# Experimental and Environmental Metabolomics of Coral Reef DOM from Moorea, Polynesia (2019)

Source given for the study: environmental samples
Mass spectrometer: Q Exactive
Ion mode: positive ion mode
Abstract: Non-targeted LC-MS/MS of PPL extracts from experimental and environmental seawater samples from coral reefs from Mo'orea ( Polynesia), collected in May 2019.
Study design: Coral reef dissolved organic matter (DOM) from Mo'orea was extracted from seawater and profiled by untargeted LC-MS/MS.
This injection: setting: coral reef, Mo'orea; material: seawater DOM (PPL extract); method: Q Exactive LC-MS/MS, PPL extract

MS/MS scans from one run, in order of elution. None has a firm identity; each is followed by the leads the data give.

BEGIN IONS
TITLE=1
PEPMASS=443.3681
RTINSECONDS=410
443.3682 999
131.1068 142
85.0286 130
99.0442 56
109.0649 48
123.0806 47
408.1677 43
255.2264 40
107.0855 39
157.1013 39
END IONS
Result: Low-mass fragments fit 157.1013 C12H13+, 131.1068 C7H15O2+, 123.0806 C8H11O+, 109.0649 C7H9O+, 107.0855 C8H11+, 99.0442 C5H7O2+, 85.0286 C4H5O2+.

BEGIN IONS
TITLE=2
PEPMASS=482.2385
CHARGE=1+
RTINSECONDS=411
447.2075 999
429.1890 800
401.1997 641
447.1583 487
387.1844 485
383.1861 478 C23H27O5+ (CH9NO4 lost)
369.1701 471 C22H25O5+
465.2256 450
107.0856 428 C8H11+
123.0806 383 C8H11O+
END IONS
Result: C24H36NO9+; most likely C24H32O9 as [M+NH4]+. No structure assigned.

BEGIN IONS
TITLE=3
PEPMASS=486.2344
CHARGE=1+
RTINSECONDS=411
451.1998 999
433.1826 636
437.1882 522
405.1968 512
419.1701 472 C22H27O8+ (CH9NO2 lost)
373.1653 463 C21H25O6+
391.1791 453
109.0649 433 C7H9O+
99.0442 430 C5H7O2+
401.1567 419
END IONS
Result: C23H36NO10+; most likely C23H32O10 as [M+NH4]+. No structure assigned.

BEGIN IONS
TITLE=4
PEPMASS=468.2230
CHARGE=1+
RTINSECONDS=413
433.1829 999
387.1795 602 C22H27O6+ (CH7NO3 lost)
99.0442 520 C5H7O2+
415.1738 492
415.2131 480
451.2015 460
100.0758 445
373.1650 434 C21H25O6+ (C2H9NO3 lost)
355.1541 427 C21H23O5+
419.1713 370 C22H27O8+ (CH7NO lost)
END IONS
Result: Composition C23H34NO9+; not identified further.

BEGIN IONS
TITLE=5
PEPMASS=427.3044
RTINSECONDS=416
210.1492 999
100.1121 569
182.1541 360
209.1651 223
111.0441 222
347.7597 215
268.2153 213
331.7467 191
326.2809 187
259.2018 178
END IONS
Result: Low-mass fragments fit 111.0441 C6H7O2+, 100.1121 C6H14N+.

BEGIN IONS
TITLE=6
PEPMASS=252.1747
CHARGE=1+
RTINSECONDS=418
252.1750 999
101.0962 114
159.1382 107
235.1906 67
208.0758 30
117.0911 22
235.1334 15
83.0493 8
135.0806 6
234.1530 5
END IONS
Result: Low-mass fragments fit 159.1382 C9H19O2+, 117.0911 C6H13O2+, 101.0962 C6H13O+.

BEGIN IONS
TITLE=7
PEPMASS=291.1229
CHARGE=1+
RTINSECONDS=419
205.0974 999
121.0285 895 C7H5O2+
217.0862 246 C13H13O3+ (C3H6O2 lost)
245.1176 240 C15H17O3+ (CH2O2 lost)
135.0805 226 C9H11O+
231.1015 216 C14H15O3+ (C2H4O2 lost)
123.0442 170 C7H7O2+
259.0983 169
213.0912 166 C14H13O2+ (C2H6O3 lost)
171.0805 112 C12H11O+
END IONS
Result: C16H19O5+; most likely C16H18O5 as [M+H]+. No structure assigned.

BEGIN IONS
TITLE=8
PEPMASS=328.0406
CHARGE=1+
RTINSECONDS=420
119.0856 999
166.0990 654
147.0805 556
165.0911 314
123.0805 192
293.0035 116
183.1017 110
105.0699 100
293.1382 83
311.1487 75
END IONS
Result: Mass differences fit H2O + NH3 to 293.0035. Low-mass fragments fit 123.0805 C8H11O+, 119.0856 C9H11+, 105.0699 C8H9+. Tentative formulas, best first: C14H15ClNO4S+ (score 0.40, explains 78%).

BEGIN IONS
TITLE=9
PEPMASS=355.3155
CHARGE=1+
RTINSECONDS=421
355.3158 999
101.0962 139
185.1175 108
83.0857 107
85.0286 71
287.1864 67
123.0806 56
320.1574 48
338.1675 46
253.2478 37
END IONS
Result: Low-mass fragments fit 123.0806 C8H11O+, 101.0962 C6H13O+, 85.0286 C4H5O2+, 83.0857 C6H11+.

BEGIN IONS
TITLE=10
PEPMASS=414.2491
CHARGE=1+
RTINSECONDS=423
183.1018 999 C10H15O3+
165.0912 666 C10H13O2+
379.1755 594
143.0704 447 C7H11O3+
125.0598 417 C7H9O2+
83.0494 414 C5H7O+
95.0492 396 C6H7O+
333.1699 377 C19H25O5+ (C2H11NO2 lost)
201.1122 341 C10H17O4+
361.1646 340
END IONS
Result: C21H36NO7+; most likely C21H35NO7 as [M+H]+. No structure assigned.

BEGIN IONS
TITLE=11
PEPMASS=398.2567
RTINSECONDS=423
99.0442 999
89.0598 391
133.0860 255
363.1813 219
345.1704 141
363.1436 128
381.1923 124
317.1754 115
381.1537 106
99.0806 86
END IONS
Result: Low-mass fragments fit 133.0860 C6H13O3+, 99.0806 C6H11O+, 99.0442 C5H7O2+, 89.0598 C4H9O2+.

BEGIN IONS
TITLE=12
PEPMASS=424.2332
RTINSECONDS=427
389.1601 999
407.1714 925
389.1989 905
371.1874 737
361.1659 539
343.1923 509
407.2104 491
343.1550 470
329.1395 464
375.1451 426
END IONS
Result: Composition C22H34NO7+; not identified further.

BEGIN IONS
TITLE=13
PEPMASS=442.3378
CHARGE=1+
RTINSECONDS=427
117.0911 999 C6H13O2+
175.1331 403 C9H19O3+
99.0442 256 C5H7O2+
89.0598 136 C4H9O2+
425.3109 128 C21H45O8+ (NH3 lost)
233.1749 126 C12H25O4+
115.0755 94 C6H11O2+
407.1695 82
133.0861 72 C6H13O3+
99.0805 64 C6H11O+
END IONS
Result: [M+NH4]+ of C21H44O8; a weak lead is PPG (7), CC(O)COC(C)COC(C)COC(C)COC(C)COC(C)COC(C)CO or something close to it.
Ranked candidates for C21H44O8 [M+NH4]+: 0.08 PPG (7), CC(O)COC(C)COC(C)COC(C)COC(C)COC(C)COC(C)CO; 0.03 OCCCOCCCOCCCOCCCOCCCOCCCOCCCO; 0.89 something else

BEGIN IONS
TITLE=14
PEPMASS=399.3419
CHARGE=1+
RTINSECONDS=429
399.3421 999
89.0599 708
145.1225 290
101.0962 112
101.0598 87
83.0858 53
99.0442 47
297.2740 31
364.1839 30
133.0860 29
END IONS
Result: Low-mass fragments fit 145.1225 C8H17O2+, 101.0962 C6H13O+, 101.0598 C5H9O2+, 99.0442 C5H7O2+, 89.0599 C4H9O2+, 83.0858 C6H11+.

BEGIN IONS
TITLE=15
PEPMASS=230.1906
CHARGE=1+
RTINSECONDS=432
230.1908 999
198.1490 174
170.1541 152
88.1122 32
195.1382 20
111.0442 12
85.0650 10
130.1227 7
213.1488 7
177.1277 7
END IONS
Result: No confident match or formula.
